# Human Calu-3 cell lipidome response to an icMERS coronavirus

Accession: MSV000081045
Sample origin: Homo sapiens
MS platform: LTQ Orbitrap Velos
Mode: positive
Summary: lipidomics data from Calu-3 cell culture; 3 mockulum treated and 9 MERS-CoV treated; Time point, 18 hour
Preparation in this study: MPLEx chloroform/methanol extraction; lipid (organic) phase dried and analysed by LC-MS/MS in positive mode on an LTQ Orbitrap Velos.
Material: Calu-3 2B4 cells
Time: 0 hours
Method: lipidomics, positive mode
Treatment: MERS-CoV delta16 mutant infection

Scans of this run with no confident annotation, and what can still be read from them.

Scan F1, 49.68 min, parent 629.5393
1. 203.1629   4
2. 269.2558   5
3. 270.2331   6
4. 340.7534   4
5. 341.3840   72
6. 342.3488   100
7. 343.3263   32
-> Best ion formula, uncertain: C41H71O4+. The selected precursor is its M+2 isotope peak.

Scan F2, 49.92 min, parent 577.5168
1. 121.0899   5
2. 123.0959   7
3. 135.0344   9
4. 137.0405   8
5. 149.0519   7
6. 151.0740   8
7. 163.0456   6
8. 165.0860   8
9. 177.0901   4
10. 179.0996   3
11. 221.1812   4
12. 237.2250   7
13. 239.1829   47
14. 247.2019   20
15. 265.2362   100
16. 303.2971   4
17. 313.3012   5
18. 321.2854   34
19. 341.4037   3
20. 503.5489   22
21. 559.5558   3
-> The ion is C37H69O4+. A better scan would help confirm this. Some main peaks are unassigned, so the spectrum may be mixed.

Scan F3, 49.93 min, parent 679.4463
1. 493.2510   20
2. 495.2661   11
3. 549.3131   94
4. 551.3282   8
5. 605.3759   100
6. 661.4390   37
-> Precursor loses H2O to 661.4390. Tentative formulas, best first: C42H64O5P+, score 0.44; C32H63N4O11+, score 0.16. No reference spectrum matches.

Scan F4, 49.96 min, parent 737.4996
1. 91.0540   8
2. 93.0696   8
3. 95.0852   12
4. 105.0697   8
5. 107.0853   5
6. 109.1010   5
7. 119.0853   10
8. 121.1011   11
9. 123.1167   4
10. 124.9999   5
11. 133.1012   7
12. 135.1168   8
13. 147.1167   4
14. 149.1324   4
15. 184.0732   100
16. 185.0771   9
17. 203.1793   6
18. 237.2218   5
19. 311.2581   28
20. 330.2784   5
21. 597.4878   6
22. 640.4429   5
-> Small ions: 135.1168 C10H15+, 133.1012 C10H13+, 121.1011 C9H13+, 119.0853 C9H11+, 105.0697 C8H9+, 95.0852 C7H11+, 93.0696 C7H9+, 91.0540 C7H7+. No confident formula. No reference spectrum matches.

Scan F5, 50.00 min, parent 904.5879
1. 272.2457   4
2. 314.3637   5
3. 330.1678   6 (C12H29NO7P+)
4. 442.4462   3
5. 524.5457   3
6. 605.6140   5
7. 627.5833   100 (C39H80O3P+)
8. 633.6207   3
9. 648.4512   9
10. 721.8632   3
11. 743.6094   5
12. 787.7045   6
13. 820.4249   6
14. 828.6854   5
15. 831.1761   6
16. 844.5916   12
17. 845.7509   4
18. 846.8287   5
19. 860.6494   7
20. 887.0635   17
21. 887.7161   53
-> Probably PI 38:4, C47H83O13P, as [M+NH4]+.

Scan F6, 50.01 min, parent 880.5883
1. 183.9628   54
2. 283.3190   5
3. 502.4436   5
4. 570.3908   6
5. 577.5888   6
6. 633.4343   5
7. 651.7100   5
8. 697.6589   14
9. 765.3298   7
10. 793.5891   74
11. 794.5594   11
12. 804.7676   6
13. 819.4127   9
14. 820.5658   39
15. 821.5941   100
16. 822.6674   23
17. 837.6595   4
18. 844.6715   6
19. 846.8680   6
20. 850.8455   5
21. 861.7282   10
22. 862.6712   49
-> Best ion formula, uncertain: C45H87NO13P+. Another ion of the same compound would help confirm this.

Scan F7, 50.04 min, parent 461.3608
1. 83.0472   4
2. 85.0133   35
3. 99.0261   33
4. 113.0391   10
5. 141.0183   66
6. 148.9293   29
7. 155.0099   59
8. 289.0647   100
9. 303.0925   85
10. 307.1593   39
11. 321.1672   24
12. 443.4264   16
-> The ion is C29H49O4+. A better scan would help confirm this. Some main peaks are unassigned, so the spectrum may be mixed.

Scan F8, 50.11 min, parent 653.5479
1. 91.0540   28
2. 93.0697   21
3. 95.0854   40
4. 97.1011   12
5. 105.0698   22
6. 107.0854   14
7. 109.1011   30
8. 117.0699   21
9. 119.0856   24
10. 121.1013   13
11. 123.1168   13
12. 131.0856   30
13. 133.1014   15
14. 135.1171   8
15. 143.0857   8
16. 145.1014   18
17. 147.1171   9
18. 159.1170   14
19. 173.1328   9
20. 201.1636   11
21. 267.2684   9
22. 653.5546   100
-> Tentative formulas, best first: C43H73O4+, score 0.83. Top candidate: [M+H]+ of C43H72O4. Assuming C43H73O4+: main product ions: 267.2684 C18H35O+, 201.1636 C15H21+, 173.1328 C13H17+, 159.1170 C12H15+, 147.1171 C11H15+, 145.1014 C11H13+, 143.0857 C11H11+, 135.1171 C10H15+, 133.1014 C10H13+, 131.0856 C10H11+, 123.1168 C9H15+, 121.1013 C9H13+, 119.0856 C9H11+, 117.0699 C9H9+, 109.1011 C8H13+, 107.0854 C8H11+, 105.0698 C8H9+, 97.1011 C7H13+, 95.0854 C7H11+, 93.0697 C7H9+, 91.0540 C7H7+. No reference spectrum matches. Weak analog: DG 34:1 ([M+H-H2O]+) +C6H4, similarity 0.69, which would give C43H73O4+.

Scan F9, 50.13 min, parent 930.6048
1. 286.9590   100
2. 341.3107   5
3. 469.3497   16
4. 470.4130   20
5. 483.4235   27
6. 484.4302   19
7. 485.5509   7
8. 498.3094   5
9. 631.6863   5
10. 653.6362   22
11. 667.5346   7 (C36H75O10+)
12. 673.4863   7 (C37H69O10+)
13. 728.9852   5
14. 744.7043   5
15. 857.5147   4 (C45H78O13P+ (loss of C4H11N))
16. 870.5295   8
17. 872.7295   5
18. 886.5200   5
19. 898.7698   5
20. 911.9230   5
21. 912.8000   19
22. 913.7819   20
-> Probably PI 40:5, C49H85O13P, as [M+NH4]+.

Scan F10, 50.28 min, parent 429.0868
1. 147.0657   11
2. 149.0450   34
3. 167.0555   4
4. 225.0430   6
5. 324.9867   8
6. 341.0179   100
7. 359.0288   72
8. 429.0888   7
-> Reads as siloxane background ion.

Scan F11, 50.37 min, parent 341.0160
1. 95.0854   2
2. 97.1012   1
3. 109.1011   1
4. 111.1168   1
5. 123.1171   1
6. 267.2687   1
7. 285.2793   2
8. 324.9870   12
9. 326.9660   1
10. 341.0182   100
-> Small ions: 123.1171 C9H15+, 111.1168 C8H15+, 109.1011 C8H13+, 97.1012 C7H13+, 95.0854 C7H11+. Tentative formulas, best first: C18H14BrO2+, score 0.16. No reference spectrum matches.

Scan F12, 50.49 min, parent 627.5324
1. 91.0539   17 (C7H7+)
2. 93.0697   13 (C7H9+)
3. 95.0853   30 (C7H11+)
4. 97.1010   10 (C7H13+)
5. 105.0697   16 (C8H9+)
6. 107.0854   8 (C8H11+)
7. 109.1011   19 (C8H13+)
8. 111.1167   6 (C8H15+)
9. 117.0698   8 (C9H9+)
10. 119.0855   23 (C9H11+)
11. 121.1013   10 (C9H13+)
12. 123.1168   11 (C9H15+)
13. 131.0855   9 (C10H11+)
14. 133.1013   21 (C10H13+)
15. 145.1011   5 (C11H13+)
16. 147.1168   9 (C11H15+)
17. 161.1327   6 (C12H17+)
18. 203.1794   20 (C15H23+)
19. 267.2687   6 (C18H35O+)
20. 341.3049   100 (C21H41O3+)
21. 395.3157   9 (C24H43O4+)
22. 627.5345   36 (precursor)
-> Best ion formula, uncertain: C41H71O4+.

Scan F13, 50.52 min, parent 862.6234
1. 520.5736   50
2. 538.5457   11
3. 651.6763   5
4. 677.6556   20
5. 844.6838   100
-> The ion is C46H88NO13+. A better scan would help confirm this. Some main peaks are unassigned, so the spectrum may be mixed.

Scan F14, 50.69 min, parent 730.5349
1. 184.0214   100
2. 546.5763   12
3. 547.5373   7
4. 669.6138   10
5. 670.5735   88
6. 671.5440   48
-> Best ion formula, uncertain: C40H77NO8P+. A better scan would help confirm this.

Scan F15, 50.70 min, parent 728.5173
1. 146.9820   100 (C2H5NaO4P+)
2. 413.2071   3
3. 441.2386   3
4. 523.4725   55
5. 545.4550   88
6. 669.4470   59 (C35H67NaO8P+ (loss of C3H9N))
7. 728.5212   34 (precursor)
-> Ion C38H76NNaO8P+, likely [M+Na]+ of C38H76NO8P; structure open. Likely class: Glycerophospholipids.

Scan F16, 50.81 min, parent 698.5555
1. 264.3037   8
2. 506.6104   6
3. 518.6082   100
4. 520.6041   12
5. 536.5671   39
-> Reads as inorganic or metal-containing ion.

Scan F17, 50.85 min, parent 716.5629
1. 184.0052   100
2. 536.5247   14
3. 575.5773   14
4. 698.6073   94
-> Best ion formula, uncertain: C40H78NO9+. A better scan would help confirm this. Some main peaks are unassigned, so the spectrum may be mixed.

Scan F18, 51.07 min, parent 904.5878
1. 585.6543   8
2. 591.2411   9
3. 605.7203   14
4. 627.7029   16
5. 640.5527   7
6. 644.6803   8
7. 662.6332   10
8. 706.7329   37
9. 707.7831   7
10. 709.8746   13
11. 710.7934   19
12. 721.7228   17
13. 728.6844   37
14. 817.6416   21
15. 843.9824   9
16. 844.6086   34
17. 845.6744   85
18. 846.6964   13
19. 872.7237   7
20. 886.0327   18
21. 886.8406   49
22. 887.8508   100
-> Best ion formula, uncertain: C47H87NO13P+. Some main peaks are unassigned, so the spectrum may be mixed.

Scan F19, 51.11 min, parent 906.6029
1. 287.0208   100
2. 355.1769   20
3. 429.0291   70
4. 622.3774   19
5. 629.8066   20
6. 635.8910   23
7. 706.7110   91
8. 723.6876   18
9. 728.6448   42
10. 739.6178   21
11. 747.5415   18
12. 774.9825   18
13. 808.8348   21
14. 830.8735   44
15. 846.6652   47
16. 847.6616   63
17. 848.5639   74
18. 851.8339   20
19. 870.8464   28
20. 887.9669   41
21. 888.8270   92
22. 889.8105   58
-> Best ion formula, uncertain: C47H89NO13P+. A better scan would help confirm this. Some main peaks are unassigned, so the spectrum may be mixed.

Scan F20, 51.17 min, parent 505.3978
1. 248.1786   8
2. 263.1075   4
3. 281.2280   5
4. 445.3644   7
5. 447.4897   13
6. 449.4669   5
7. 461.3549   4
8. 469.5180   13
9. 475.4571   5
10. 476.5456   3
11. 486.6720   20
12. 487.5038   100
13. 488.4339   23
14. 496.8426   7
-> The ion is C30H53N2O4+. A better scan would help confirm this. Some main peaks are unassigned, so the spectrum may be mixed.

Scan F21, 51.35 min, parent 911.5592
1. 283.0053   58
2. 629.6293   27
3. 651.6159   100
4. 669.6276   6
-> The ion is C47H85NaO13P+. A better scan would help confirm this.

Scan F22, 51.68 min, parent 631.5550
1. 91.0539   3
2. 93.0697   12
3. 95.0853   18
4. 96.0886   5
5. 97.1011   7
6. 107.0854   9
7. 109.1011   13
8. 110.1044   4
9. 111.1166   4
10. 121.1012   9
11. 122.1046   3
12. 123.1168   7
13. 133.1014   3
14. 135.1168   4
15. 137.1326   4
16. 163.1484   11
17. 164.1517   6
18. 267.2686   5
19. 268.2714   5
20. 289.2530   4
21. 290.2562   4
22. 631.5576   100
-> Small ions: 163.1484 C12H19+, 137.1326 C10H17+, 135.1168 C10H15+, 133.1014 C10H13+, 123.1168 C9H15+, 121.1012 C9H13+, 111.1166 C8H15+, 109.1011 C8H13+, 107.0854 C8H11+, 97.1011 C7H13+, 95.0853 C7H11+, 93.0697 C7H9+, 91.0539 C7H7+. Commonly read as 91.0539 (benzyl or tropylium), though other structures fit. Tentative formulas, best first: C43H71N2O+, score 0.12. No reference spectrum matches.
